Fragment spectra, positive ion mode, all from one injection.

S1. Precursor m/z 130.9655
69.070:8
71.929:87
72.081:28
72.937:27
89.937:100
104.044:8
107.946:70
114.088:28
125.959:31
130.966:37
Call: Likely inorganic or metal-containing ion. Estimated probability 0.80. RT 2.4 min.

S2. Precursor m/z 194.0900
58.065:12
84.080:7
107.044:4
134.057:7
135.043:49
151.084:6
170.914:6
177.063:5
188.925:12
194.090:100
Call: Best ion formula, uncertain: C7H13N3NaO2+. This scan alone may not settle the call. RT 2.5 min.

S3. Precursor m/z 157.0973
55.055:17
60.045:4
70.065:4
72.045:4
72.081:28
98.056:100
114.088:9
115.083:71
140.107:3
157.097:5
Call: Best ion formula, uncertain: C7H13N2O2+. Possibly formed in the source. Much of the strong signal is not assigned to this ion. RT 2.2 min.

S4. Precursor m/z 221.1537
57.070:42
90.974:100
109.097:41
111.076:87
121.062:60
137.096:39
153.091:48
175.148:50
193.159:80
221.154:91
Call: Mass differences fit CO to 193.159, CH2O2 to 175.148, C5H8 to 153.091. Formula: undetermined. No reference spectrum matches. RT 2.4 min.

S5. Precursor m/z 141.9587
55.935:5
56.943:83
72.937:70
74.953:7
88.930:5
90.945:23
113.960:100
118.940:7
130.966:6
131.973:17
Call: Likely inorganic or metal-containing ion. Estimated probability 0.80. RT 2.2 min.

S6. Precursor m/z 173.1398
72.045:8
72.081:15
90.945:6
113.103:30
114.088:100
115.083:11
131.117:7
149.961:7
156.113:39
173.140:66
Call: Best ion formula, uncertain: C7H17N4O+. This spectrum alone may not be enough to confirm it. Much of the strong signal is not assigned to this ion. RT 2.2 min.

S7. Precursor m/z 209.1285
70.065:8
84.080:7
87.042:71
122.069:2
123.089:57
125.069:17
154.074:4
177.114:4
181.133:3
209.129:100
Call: The ion is C11H17N2O2+. This scan alone may not settle the call. Much of the strong signal is not assigned to this ion. RT 2.2 min.

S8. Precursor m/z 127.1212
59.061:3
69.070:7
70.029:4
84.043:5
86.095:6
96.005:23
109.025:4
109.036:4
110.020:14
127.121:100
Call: Formula: undetermined. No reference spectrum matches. RT 2.2 min.

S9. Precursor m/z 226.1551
70.065:23 C4H8N+ (C7H12N2O2 lost)
84.080:21 C5H10N+ (C6H10N2O2 lost)
125.069:38
154.074:5
162.111:6
166.098:9 C8H12N3O+ (C3H8O lost)
181.134:10 C10H17N2O+ (CH3NO lost)
208.116:7
209.128:100 C11H17N2O2+ (NH3 lost)
226.155:72 precursor
Call: C11H20N3O2+; most likely C11H19N3O2 as [M+H]+. No structure assigned. Likely class: Carboxylic acids and derivatives. This scan alone may not settle the call. Estimated probability 0.91. RT 2.2 min.
Candidates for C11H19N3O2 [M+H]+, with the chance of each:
- NCCCCC1NC(=O)C2CCCN2C1=O: 36%
- not listed: 64%

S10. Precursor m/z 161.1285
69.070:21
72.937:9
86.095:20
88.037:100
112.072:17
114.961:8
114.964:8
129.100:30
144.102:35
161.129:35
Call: Best ion formula, uncertain: C7H17N2O2+. This ion alone may not settle the call. Much of the strong signal is not assigned to this ion. RT 2.3 min.

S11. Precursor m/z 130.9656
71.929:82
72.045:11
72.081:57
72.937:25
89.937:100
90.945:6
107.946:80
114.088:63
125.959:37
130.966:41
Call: Likely inorganic or metal-containing ion. Estimated probability 0.80. RT 1.9 min.

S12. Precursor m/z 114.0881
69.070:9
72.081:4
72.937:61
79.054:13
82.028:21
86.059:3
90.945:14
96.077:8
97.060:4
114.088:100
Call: Mass differences fit H2O to 96.077. Formula: undetermined. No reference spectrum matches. RT 2.3 min.

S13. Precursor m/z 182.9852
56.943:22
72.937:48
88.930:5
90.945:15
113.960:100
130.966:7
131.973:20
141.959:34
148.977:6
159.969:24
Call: Likely inorganic or metal-containing ion. Estimated probability 0.80. RT 2.4 min.

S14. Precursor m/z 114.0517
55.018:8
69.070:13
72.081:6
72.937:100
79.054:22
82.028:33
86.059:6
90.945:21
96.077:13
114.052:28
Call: Small ions: 69.070 C5H9+. Formula: undetermined. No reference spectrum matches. RT 2.3 min.

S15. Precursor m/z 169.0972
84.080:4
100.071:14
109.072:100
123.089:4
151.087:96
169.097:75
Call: The ion is C8H13N2O2+. This ion alone may not settle the call. RT 2.5 min.

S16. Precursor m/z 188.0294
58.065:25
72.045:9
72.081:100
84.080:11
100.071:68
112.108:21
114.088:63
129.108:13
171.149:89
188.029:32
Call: Formula: undetermined. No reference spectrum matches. RT 2.6 min.

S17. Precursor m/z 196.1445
69.045:16 C3H5N2+ (C7H13NO lost)
72.045:6 C3H6NO+ (C7H12N2 lost)
86.095:28 C5H12N+ (C5H6N2O lost)
99.087:5
126.072:5
128.105:19
136.931:6
154.942:11
172.952:13
196.144:100 precursor
Call: [M+H]+ of C10H17N3O; best candidate, uncertain: N-(5-imidazol-1-ylpentyl)acetamide, CC(=O)NCCCCCn1ccnc1. Estimated probability 0.66. RT 2.4 min.
Candidates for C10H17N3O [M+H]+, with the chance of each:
- N-(5-imidazol-1-ylpentyl)acetamide, CC(=O)NCCCCCn1ccnc1: 66%
- not listed: 34%

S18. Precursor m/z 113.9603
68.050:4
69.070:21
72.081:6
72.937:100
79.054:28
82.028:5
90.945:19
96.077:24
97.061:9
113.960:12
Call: Formula: undetermined. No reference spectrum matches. RT 2.7 min.

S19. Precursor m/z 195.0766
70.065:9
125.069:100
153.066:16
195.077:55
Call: The ion is C9H11N2O3+. This ion alone may not settle the call. Much of the strong signal is not assigned to this ion. RT 2.2 min.

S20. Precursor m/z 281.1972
70.065:100 C4H8N+
84.043:24 C4H6NO+ (C10H19N3O lost)
89.105:14
100.071:26
112.072:75
114.088:27
157.134:26 C8H17N2O+ (C6H8N2O lost)
170.129:23 C8H16N3O+ (C6H9NO lost)
200.176:38 C10H22N3O+ (C4H3NO lost)
281.197:24 precursor
Call: Best ion formula, uncertain: C14H25N4O2+. This ion alone may not settle the call. Estimated probability 0.65. RT 2.4 min.

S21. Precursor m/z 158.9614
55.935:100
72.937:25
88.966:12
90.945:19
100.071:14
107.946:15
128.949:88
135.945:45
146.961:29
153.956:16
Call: Likely inorganic or metal-containing ion. Estimated probability 0.80. RT 2.3 min.

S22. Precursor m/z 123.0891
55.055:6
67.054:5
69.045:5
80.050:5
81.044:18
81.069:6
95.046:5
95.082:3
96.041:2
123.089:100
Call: Formula: undetermined. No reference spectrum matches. RT 1.9 min.

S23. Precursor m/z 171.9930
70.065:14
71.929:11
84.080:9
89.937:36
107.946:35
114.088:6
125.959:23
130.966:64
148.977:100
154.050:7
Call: Likely inorganic or metal-containing ion. Estimated probability 0.80. RT 2.3 min.

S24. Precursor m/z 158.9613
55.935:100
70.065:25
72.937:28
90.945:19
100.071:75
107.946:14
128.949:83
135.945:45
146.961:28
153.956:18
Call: Probably not a sample metabolite as such: iron adduct ion, FeC3H5NO3+. Estimated probability 0.97. RT 2.7 min.

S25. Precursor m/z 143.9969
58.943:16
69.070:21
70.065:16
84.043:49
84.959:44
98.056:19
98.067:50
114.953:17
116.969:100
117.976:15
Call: Formula: undetermined. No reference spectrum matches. RT 2.3 min.

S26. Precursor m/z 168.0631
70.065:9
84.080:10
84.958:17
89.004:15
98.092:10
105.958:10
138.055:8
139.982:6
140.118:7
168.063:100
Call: Best ion formula, uncertain: C6H11NNaO3+. This ion alone may not settle the call. RT 2.3 min.

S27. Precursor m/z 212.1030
70.065:10 C4H8N+ (C5H6N2O3 lost)
86.095:57 C5H12N+ (C4H2N2O3 lost)
100.071:13
125.069:61
153.066:13 C7H9N2O2+ (C2H5NO lost)
166.098:7 C8H12N3O+ (CH2O2 lost)
180.113:11
193.930:7
195.076:100 C9H11N2O3+ (NH3 lost)
212.103:15 precursor
Call: C9H14N3O3+; most likely C9H13N3O3 as [M+H]+. No structure assigned. Likely class: Carboxylic acids and derivatives. This scan alone may not settle the call. Estimated probability 0.91. RT 2.4 min.
Candidates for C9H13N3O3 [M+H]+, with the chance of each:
- NC(=O)CC1NC(=O)C2CCCN2C1=O (in silico): 10%
- not listed: 90%

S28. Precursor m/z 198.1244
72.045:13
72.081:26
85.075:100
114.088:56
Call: Small ions: 72.081 C4H10N+, 72.045 C3H6NO+. Formula: undetermined. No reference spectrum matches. RT 2.0 min.

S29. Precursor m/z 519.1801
126.053:2
138.055:5 C7H8NO2+
226.069:13 C8H13NNaO5+
244.079:9 C8H15NNaO6+
316.100:17
346.111:2 C12H21NNaO9+ (C7H11NO4 lost)
429.148:8 C18H25N2O10+ (CH7NaO3 lost)
447.159:21 C18H27N2O11+ (CH5NaO2 lost)
501.169:5
519.180:100 precursor
Call: Likely (NAG)(NAM)-None, CC(=O)NC1C(OC2C(CO)OC(O)C(NC(C)=O)C2OC(C)C(=O)O)OC(CO)C(O)C1O (C19H32N2O13, [M+Na]+). Likely class: Organooxygen compounds. Estimated probability 0.75. RT 2.4 min.
Candidates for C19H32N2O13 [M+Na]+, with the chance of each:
- (NAG)(NAM)-None, CC(=O)NC1C(OC2C(CO)OC(O)C(NC(C)=O)C2OC(C)C(=O)O)OC(CO)C(O)C1O: 75%
- CC(=O)NC(C=O)C(OC(C)C(=O)O)C(OC1OC(CO)C(O)C(O)C1NC(C)=O)C(O)CO: 10%
- beta-MurNAc-(1->4)-GlcpNAc, CC(=O)NC1C(O)OC(CO)C(OC2OC(CO)C(O)C(OC(C)C(=O)O)C2NC(C)=O)C1O: 3%
- not listed: 12%

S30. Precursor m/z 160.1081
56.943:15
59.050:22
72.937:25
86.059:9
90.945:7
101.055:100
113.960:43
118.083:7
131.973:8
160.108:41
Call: The ion is C6H14N3O2+. This scan alone may not settle the call. Much of the strong signal is not assigned to this ion. RT 2.2 min.

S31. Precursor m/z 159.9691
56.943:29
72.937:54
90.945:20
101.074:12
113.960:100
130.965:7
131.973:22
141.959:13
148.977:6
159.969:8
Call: Likely inorganic or metal-containing ion. Estimated probability 0.80. RT 2.6 min.

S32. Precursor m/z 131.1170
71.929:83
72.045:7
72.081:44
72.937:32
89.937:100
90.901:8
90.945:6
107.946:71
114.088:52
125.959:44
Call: Small ions: 72.081 C4H10N+, 72.045 C3H6NO+. Formula: undetermined. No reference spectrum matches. RT 2.0 min.

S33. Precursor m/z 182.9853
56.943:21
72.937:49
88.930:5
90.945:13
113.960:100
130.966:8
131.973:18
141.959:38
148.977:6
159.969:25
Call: Likely inorganic or metal-containing ion. Estimated probability 0.80. RT 1.9 min.

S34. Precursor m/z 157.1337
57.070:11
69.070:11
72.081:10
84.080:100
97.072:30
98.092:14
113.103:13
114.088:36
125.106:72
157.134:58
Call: C8H17N2O+; most likely C8H16N2O as [M+H]+. No structure assigned. RT 1.9 min.

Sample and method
Organism: Caenorhabditis elegans
Mass spectrometer: Q Exactive HF
Genotype: cest-33 mutant
Material: spent medium (exo-metabolome)
Method: positive ion mode
Data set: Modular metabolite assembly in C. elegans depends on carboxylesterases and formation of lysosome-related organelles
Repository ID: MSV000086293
